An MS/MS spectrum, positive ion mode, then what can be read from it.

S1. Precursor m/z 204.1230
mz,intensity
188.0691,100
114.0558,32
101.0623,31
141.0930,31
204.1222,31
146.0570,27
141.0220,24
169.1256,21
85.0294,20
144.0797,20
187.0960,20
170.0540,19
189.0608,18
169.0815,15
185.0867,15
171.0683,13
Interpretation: Ion formula probably C9H18NO4+. This spectrum alone may not be enough to confirm it. Some main peaks are unassigned, so the spectrum may be mixed. RT = 64 s

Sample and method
Organism: Homo sapiens
Mass spectrometer: maXis
Sample metadata: clinical group: healthy; time: Week 10; method: reverse phase C18, positive ESI, Maxis Impact II; material: skin swab, upper back
Data set: Lululemon clothes study
Accession: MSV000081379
